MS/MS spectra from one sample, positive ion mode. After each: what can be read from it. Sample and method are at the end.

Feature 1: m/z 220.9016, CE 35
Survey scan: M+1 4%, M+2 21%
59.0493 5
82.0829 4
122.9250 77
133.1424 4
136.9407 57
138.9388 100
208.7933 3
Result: Probably not a sample metabolite as such: salt cluster ion, CH4O6PK2+. It comes off at 7.2 min.

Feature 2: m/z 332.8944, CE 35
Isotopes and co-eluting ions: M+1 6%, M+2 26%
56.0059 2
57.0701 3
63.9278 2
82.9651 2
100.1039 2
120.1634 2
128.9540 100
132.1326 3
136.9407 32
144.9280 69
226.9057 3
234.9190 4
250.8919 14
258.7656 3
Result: Likely inorganic or metal-containing ion. It comes off at 7.2 min.

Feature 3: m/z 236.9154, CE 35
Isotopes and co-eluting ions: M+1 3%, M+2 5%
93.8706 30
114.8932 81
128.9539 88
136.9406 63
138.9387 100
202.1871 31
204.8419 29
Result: Likely inorganic or metal-containing ion. It comes off at 7.2 min.

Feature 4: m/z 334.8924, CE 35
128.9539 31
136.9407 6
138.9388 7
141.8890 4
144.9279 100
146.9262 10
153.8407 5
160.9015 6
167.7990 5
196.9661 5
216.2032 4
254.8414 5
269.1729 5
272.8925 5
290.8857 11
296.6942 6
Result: Likely inorganic or metal-containing ion. The spectrum may be mixed. It comes off at 7.2 min.

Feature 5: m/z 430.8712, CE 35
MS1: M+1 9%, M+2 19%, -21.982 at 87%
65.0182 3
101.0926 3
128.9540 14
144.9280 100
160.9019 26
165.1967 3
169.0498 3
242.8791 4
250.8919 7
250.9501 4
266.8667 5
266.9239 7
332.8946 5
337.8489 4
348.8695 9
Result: Likely inorganic or metal-containing ion. It comes off at 7.2 min.

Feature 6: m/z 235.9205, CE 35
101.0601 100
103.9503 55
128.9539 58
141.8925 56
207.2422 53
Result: Likely inorganic or metal-containing ion. A better scan would help confirm this. It comes off at 7.2 min.

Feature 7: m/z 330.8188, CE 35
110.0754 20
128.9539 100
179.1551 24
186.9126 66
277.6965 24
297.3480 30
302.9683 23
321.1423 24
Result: Likely inorganic or metal-containing ion. A better scan would help confirm this. It comes off at 7.2 min.

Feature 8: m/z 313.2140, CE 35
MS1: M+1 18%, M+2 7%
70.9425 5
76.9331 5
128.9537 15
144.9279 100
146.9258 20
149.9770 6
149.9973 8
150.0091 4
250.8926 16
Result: Composition C16H34KO3+; not identified further. This ion alone may not settle the call. Much of the strong signal is not assigned to this ion. It comes off at 7.2 min.

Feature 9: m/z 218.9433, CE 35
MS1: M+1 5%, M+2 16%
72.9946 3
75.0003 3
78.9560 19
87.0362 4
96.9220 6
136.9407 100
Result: Likely inorganic or metal-containing ion. It comes off at 7.2 min.

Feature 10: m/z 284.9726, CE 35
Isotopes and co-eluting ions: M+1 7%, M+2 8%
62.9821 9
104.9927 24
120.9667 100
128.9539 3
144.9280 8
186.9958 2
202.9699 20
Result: Likely inorganic or metal-containing ion. It comes off at 7.2 min.

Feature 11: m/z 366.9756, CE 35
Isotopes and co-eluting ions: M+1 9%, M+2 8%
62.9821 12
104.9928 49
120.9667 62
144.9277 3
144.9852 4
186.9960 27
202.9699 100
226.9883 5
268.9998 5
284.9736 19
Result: Probably not a sample metabolite as such: salt cluster ion, C6H12O10PNa4+. It comes off at 7.2 min.

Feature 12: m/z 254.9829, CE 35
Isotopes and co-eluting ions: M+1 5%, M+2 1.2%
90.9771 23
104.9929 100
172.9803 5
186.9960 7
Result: Probably not a sample metabolite as such: salt cluster ion, C5H7O6Na4+. It comes off at 7.2 min.

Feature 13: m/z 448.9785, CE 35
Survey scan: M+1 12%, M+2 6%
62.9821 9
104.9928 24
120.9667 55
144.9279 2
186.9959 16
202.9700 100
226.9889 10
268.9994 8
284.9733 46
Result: Likely inorganic or metal-containing ion. It comes off at 7.3 min.

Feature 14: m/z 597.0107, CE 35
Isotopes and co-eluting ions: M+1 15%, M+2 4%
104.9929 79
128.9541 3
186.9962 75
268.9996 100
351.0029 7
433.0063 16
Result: Probably not a sample metabolite as such: salt cluster ion, C14H21O14Na8+. It comes off at 7.3 min.

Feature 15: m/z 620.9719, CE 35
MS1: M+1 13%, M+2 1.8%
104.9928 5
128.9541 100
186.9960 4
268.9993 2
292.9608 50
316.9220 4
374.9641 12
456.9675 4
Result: Likely inorganic or metal-containing ion. It comes off at 7.3 min.

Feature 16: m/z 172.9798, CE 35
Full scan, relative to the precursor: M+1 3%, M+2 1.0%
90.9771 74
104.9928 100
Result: Probably not a sample metabolite as such: salt cluster ion, C3H4O4Na3+. It comes off at 7.3 min.

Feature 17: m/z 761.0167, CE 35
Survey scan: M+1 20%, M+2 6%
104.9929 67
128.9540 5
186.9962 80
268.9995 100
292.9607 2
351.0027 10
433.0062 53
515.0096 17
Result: Probably not a sample metabolite as such: salt cluster ion, C18H27O18Na10+. It comes off at 7.3 min.

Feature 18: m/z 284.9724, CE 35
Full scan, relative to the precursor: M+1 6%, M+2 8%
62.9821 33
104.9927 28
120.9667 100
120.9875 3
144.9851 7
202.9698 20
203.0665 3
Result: Likely inorganic or metal-containing ion. It comes off at 7.3 min.

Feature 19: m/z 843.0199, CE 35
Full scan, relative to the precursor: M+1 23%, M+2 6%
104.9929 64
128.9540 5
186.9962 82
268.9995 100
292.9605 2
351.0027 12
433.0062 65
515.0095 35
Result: Probably not a sample metabolite as such: salt cluster ion, C20H30O20Na11+. It comes off at 7.3 min.

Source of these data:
Source: Vibrio cholerae
Mass spectrometer: Thermo Fusion Orbitrap
This injection: strain: N16961 background; material: bacterial cells; method: hilic pos
Data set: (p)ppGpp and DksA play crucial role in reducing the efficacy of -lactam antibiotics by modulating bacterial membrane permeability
